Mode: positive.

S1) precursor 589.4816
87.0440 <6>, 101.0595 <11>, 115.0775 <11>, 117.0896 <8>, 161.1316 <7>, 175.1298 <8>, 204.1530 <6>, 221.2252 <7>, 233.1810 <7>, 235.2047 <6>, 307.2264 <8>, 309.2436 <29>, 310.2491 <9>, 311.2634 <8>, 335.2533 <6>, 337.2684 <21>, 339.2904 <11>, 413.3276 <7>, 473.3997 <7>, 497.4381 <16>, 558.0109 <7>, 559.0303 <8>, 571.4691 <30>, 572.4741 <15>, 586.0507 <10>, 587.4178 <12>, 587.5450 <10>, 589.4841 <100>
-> Ion formula probably C37H65O5+. RT = 537 s

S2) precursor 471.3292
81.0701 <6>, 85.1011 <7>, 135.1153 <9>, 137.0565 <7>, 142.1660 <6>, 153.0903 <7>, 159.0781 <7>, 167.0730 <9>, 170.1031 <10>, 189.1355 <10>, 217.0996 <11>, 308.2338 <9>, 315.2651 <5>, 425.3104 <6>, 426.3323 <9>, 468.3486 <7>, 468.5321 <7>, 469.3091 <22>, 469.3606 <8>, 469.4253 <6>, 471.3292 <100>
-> Small ions: 170.1031 C6H12N5O+, 85.1011 C6H13+, 81.0701 C6H9+. No formula scored well. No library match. RT = 566 s

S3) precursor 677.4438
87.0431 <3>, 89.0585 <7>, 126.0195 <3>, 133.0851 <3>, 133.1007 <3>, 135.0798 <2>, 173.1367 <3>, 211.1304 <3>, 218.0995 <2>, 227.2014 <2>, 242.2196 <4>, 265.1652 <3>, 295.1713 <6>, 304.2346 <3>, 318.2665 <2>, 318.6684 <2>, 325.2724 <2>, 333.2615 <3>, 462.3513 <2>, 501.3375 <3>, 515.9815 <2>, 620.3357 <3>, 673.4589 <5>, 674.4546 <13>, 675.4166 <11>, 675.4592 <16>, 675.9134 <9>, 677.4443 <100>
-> Small ions: 133.1007 C10H13+, 126.0195 C5H4NO3+, 87.0431 C4H7O2+. No formula scored well. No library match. RT = 393 s

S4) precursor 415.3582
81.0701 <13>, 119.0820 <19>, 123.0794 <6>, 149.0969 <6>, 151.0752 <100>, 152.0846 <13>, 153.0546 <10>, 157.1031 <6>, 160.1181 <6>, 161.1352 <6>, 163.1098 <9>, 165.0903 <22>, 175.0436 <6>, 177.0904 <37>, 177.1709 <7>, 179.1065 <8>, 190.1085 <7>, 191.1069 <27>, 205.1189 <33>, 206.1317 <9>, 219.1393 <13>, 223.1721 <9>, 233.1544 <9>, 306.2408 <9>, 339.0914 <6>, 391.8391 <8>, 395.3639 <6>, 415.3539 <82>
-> Ion formula probably C28H47O2+. This scan alone may not settle the call. (p = 0.80). RT = 540 s.
Structure candidates for C28H46O2 [M+H]+, most likely first: CC(C)=CCCC(C)CCCC(C)CCCC1(C)CCc2cc(O)c(C)c(C)c2O1 (0.10); CC(=CCCC(C)CCCC1(C)CCc2cc(O)c(C)c(C)c2O1)CCCC(C)C (0.10); CC(=CCCC1(C)CCc2cc(O)c(C)c(C)c2O1)CCCC(C)CCCC(C)C (0.07); CC(=CCCC(C)CCCC1(C)CCc2c(C)c(O)cc(C)c2O1)CCCC(C)C (0.07); CC(C)=CCCC(C)CCCC(C)CCCC1(C)CCc2c(C)c(O)cc(C)c2O1 (0.06); none of these (0.60)
Annotated peaks: 415.3539 = precursor; 233.1544 = C15H21O2+ loss of C13H26; 191.1069 = C12H15O2+; 179.1065 = C11H15O2+; 177.0904 = C11H13O2+; 165.0903 = C10H13O2+; 151.0752 = C9H11O2+; 149.0969 = C10H13O+; 123.0794 = C8H11O+; 81.0701 = C6H9+

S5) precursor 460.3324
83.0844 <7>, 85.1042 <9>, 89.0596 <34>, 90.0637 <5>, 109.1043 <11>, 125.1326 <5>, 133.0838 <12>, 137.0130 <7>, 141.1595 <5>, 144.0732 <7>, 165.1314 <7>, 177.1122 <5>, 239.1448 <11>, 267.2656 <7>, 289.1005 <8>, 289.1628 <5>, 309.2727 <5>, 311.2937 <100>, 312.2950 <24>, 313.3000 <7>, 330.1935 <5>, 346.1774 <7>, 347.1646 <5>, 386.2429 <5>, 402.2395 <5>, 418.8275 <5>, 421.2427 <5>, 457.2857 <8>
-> Small ions: 89.0596 C4H9O2+, 83.0844 C6H11+. Possible markers: 89.0596 (polyethylene glycol unit). No formula scored well. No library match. RT = 477 s

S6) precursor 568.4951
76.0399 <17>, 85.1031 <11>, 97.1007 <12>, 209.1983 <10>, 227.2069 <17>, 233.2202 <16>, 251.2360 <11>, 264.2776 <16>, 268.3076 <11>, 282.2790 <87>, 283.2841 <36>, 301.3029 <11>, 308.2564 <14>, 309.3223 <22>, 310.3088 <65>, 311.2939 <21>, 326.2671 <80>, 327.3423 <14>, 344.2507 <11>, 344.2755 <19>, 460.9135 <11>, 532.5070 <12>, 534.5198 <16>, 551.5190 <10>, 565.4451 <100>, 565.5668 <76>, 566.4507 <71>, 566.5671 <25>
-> Ion formula probably C34H66NO5+. This scan alone may not settle the call. Much of the strong signal is not assigned to this ion. RT = 584 s

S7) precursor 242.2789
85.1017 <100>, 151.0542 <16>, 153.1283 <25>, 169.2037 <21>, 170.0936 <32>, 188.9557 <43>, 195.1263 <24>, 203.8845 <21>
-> No formula scored well. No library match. RT = 557 s

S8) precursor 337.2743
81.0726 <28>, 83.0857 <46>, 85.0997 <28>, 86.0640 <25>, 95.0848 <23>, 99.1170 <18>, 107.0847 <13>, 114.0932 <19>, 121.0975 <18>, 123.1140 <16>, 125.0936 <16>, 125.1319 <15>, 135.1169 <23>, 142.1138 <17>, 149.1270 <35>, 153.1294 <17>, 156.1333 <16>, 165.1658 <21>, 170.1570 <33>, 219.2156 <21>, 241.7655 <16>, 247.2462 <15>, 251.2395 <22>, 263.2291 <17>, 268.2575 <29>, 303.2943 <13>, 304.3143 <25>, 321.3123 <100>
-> Ion formula probably C21H37O3+. Much of the strong signal is not assigned to this ion. RT = 505 s

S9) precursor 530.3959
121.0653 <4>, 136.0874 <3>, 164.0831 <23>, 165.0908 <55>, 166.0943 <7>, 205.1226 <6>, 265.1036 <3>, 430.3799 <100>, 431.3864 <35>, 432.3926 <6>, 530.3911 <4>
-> Ion formula probably C34H53NNaO2+. This ion alone may not settle the call. (p = 0.59). RT = 552 s.
Annotated peaks: 530.3911 = precursor; 431.3864 = C29H51O2+ loss of C5H2NNa; 205.1226 = C13H17O2+; 165.0908 = C10H13O2+; 164.0831 = C10H12O2+•; 121.0653 = C8H9O+

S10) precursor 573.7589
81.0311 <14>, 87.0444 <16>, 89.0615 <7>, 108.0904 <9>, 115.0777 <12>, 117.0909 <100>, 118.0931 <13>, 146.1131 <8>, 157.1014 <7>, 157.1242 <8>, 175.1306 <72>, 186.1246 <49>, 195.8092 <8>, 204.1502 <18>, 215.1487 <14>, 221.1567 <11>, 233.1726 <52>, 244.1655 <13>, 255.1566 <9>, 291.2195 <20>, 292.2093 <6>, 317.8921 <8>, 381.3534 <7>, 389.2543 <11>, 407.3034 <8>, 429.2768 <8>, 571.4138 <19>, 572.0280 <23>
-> Small ions: 157.1014 C12H13+, 87.0444 C4H7O2+. No formula scored well. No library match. RT = 543 s

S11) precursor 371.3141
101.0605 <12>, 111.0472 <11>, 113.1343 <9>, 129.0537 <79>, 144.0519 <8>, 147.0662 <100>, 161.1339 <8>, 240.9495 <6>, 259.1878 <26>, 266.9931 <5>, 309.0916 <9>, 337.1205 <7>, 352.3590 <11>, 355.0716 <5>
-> Composition C22H43O4+; not identified further. This scan alone may not settle the call. RT = 500 s

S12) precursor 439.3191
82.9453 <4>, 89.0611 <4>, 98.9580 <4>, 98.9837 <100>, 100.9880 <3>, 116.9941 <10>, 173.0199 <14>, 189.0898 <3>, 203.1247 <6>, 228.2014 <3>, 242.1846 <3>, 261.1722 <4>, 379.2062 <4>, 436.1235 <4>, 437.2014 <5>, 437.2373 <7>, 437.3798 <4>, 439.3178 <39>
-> Ion formula probably C27H44NaO3+. This ion alone may not settle the call. (p = 0.81). RT = 551 s.
Annotated peaks: 439.3178 = precursor; 173.0199 = C8H6NaO3+

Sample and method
Organism or sample type: Homo sapiens
Instrument: maXis
Study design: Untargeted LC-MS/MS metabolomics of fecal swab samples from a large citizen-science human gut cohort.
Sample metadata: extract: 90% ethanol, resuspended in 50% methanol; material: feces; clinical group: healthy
Title: AmericanGut3K dataset
Keywords: Fecal
